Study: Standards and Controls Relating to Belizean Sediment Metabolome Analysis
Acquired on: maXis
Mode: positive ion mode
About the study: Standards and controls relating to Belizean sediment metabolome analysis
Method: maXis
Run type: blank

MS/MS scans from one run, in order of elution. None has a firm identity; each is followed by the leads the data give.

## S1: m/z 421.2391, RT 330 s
strong (>30%): 177.0871 [C7H9N6+] 207.0977 [C8H11N6O+] 283.1496 [C13H21N3O4+•] 359.2025
medium (5-30%): 178.0882 208.1008 253.1398 284.1525 329.1913 [C13H25N6O4+ (C3H8O3 lost)] 360.2060 377.2151
weak (<5%): 90.9780 136.0660 143.0846 210.0500 251.1360 256.0037 301.1580 313.1543 378.2231 389.2089 403.0904
[M+H]+ of C16H32N6O7, probably COCOCN(COC)c1nc(N(COC)COC)nc(N(COC)COC)n1. Estimated probability 0.74.
Structure candidates for C16H32N6O7 [M+H]+, most likely first: COCOCN(COC)c1nc(N(COC)COC)nc(N(COC)COC)n1 (74%) | something else (26%)

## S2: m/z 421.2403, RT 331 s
strong (>30%): 177.0875 [C7H9N6+] 207.0972 [C8H11N6O+] 283.1506 [C13H21N3O4+•] 359.2025
medium (5-30%): 193.0465 193.1204 [C12H17O2+] 258.0758 284.1558 301.1553 360.1954 377.2197
weak (<5%): 178.0864 208.1073 [C10H14N3O2+] 228.9323 253.0481 256.9938 269.1325 [C9H21N2O7+] 311.9641 333.1498 [C11H21N6O6+ (C5H12O lost)] 340.7738 375.1510 419.2092
[M+H]+ of C16H32N6O7, probably COCOCN(COC)c1nc(N(COC)COC)nc(N(COC)COC)n1. Likely class: Organonitrogen compounds. Estimated probability 0.72.
Structure candidates for C16H32N6O7 [M+H]+, most likely first: COCOCN(COC)c1nc(N(COC)COC)nc(N(COC)COC)n1 (72%) | something else (28%)

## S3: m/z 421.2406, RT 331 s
strong (>30%): 177.0878 [C7H9N6+] 207.0978 [C8H11N6O+] 283.1533 359.2057
medium (5-30%): 133.0841 [C6H13O3+] 147.1086 178.0880 179.9523 207.0632 [C11H11O4+] 208.1037 210.1178 [C5H16N5O4+] 253.1401 284.1434 [C9H22N3O7+] 288.0331 329.1996 [C11H29N4O7+ (C5H4N2 lost)] 357.3373 360.2057 377.2530 407.2370
weak (<5%): 168.9194 331.6625 417.2173
[M+H]+ of C16H32N6O7, probably COCOCN(COC)c1nc(N(COC)COC)nc(N(COC)COC)n1. Estimated probability 0.71.
Structure candidates for C16H32N6O7 [M+H]+, most likely first: COCOCN(COC)c1nc(N(COC)COC)nc(N(COC)COC)n1 (71%) | something else (29%)

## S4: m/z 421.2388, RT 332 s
strong (>30%): 177.0884 [C9H11N3O+•] 207.0999 [C12H15O3+] 283.1525 359.2027
medium (5-30%): 144.0769 177.1144 178.0880 188.1050 [C12H14NO+] 193.0467 [C8H7N3O3+•] 193.1239 194.0504 208.1044 209.0871 [C5H13N4O5+] 284.1431 [C9H22N3O7+] 291.1358 301.1607 [C11H21N6O4+] 320.0283 359.1349 359.2365 [C15H31N6O4+ (CH2O3 lost)] 360.2088 361.1535 377.2196
Best ion formula, uncertain: C16H33N6O7+. A better scan would help confirm this. Estimated probability 0.74.
Structure candidates for C16H32N6O7 [M+H]+, most likely first: COCOCN(COC)c1nc(N(COC)COC)nc(N(COC)COC)n1 (24%) | something else (76%)

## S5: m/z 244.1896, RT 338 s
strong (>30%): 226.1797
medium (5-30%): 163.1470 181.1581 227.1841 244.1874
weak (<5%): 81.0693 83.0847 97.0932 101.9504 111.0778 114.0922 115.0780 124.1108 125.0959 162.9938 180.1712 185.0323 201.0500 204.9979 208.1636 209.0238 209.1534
Ion formula C13H26NO3+; adduct and structure open.

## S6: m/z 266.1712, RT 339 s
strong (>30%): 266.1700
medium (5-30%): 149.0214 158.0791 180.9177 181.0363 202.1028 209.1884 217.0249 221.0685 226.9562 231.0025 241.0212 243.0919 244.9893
Ion formula C13H25NNaO3+; adduct and structure open. Another ion of the same compound would help confirm this.

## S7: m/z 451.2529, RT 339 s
strong (>30%): 177.0877 [C7H9N6+] 207.0968 283.1527 359.2019 [C14H27N6O5+ (C3H8O3 lost)]
medium (5-30%): 208.1029 238.0855 253.1398 301.1640 [C16H21N4O2+] 329.1895 360.2030 377.2167 389.1979 440.3034
weak (<5%): 90.0636 131.0606 178.0892 254.1451 260.9426 269.1267 289.1259 370.9572 389.2473
Best ion formula, uncertain: C17H35N6O8+. Estimated probability 0.57.
Structure candidates for C17H34N6O8 [M+H]+, most likely first: COCOCN(COC)c1nc(N(COC)COC)nc(N(COC)COCOC)n1 (16%) | something else (84%)

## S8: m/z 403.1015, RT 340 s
strong (>30%): 193.0479 [C10H9O4+] 237.0734 [C12H13O5+] 359.0742 [C18H15O8+ (C2H4O lost)] 385.0901 [C20H17O8+ (H2O lost)]
medium (5-30%): 89.0588 [C4H9O2+] 133.0851 141.1270 238.0788 266.9826 330.6714 341.0671 353.1823 360.0799 386.0908 401.2206 401.2501 401.2802
weak (<5%): 113.0855 151.0692 195.1159 [C15H15+] 200.1283 373.2357
Tentatively O=C(O)c1ccc(C(=O)OCCOC(=O)c2ccc(C(=O)OCCO)cc2)cc1 (C20H18O9, [M+H]+). Likely class: Benzene and substituted derivatives. Estimated probability 0.54.
Structure candidates for C20H18O9 [M+H]+, most likely first: O=C(O)c1ccc(C(=O)OCCOC(=O)c2ccc(C(=O)OCCO)cc2)cc1 (54%) | O=C(O)c1ccc(C(=O)OCCOCCOC(=O)c2ccc(C(=O)O)cc2)cc1 (3%) | something else (43%)

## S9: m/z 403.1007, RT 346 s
strong (>30%): 193.0480 [C10H9O4+] 237.0721 359.0812 385.0908 [C20H17O8+ (H2O lost)]
medium (5-30%): 129.0184 149.0242 194.0500 224.1336 341.0723 342.0717 [C18H14O7+•] 360.0843 361.0728 386.0947 401.2470
weak (<5%): 148.9893 177.1095 313.1237 327.0784 363.9133 366.1613 388.1256 389.1981
Best ion formula, uncertain: C20H19O9+. Estimated probability 0.57.
Structure candidates for C20H18O9 [M+H]+, most likely first: O=C(O)c1ccc(C(=O)OCCOC(=O)c2ccc(C(=O)OCCO)cc2)cc1 (8%) | O=C(O)c1ccccc1C(=O)OCCOCCOC(=O)c1ccccc1C(=O)O (5%) | something else (87%)

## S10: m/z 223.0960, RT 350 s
strong (>30%): 149.0223 [C8H5O3+ (C4H10O lost)] 177.0524 [C10H9O3+ (C2H6O lost)]
medium (5-30%): 140.0347 150.0243 163.9803 166.0425 167.0219 167.0693 [C9H11O3+ (C3H4O lost)] 180.9859 184.0449 190.9867 192.0103 195.1239 207.0319 213.0056 219.0686
Tentatively Diethyl phthalate, CCOC(=O)c1ccccc1C(=O)OCC or a related isomer (C12H14O4, [M+H]+). Estimated probability 0.67.
Structure candidates for C12H14O4 [M+H]+, most likely first: Diethyl phthalate, CCOC(=O)c1ccccc1C(=O)OCC (44%) | something else (56%)

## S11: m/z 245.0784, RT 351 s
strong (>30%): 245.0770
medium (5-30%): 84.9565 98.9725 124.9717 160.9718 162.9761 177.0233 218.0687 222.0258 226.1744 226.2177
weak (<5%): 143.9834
Ion formula C12H14NaO4+; adduct and structure open. Another ion of the same compound would help confirm this.

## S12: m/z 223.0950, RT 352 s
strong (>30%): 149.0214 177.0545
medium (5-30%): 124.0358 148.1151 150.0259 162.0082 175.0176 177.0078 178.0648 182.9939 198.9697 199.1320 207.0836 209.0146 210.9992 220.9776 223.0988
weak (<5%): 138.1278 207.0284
Ion formula C12H15O4+; adduct and structure open. A better scan would help confirm this.

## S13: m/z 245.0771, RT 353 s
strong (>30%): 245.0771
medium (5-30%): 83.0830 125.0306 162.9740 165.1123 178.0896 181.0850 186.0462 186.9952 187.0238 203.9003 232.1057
Best ion formula, uncertain: C12H14NaO4+. Another ion of the same compound would help confirm this. Much of the strong signal is not assigned to this ion.

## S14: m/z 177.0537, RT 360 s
strong (>30%): 149.0224 [C8H5O3+ (C2H4 lost)]
medium (5-30%): 119.9909 135.9192 150.0249 151.0331 158.0007 158.0905 159.9368 171.0046 177.0544 [C10H9O3+ precursor]
weak (<5%): 151.0943
Tentatively Monoethyl phthalate, CCOC(=O)c1ccccc1C(=O)O (C10H10O4, [M+H-H2O]+). A better scan would help confirm this. Estimated probability 0.69.
Structure candidates for C10H10O4 [M+H-H2O]+, most likely first: Monoethyl phthalate, CCOC(=O)c1ccccc1C(=O)O (69%) | something else (31%)

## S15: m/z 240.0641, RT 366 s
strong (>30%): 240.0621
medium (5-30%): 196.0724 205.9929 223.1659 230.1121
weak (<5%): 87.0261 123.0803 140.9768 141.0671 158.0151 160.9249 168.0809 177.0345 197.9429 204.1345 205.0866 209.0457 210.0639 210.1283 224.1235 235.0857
Mass differences fit CO2 to 196.0724. Formula: undetermined. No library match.
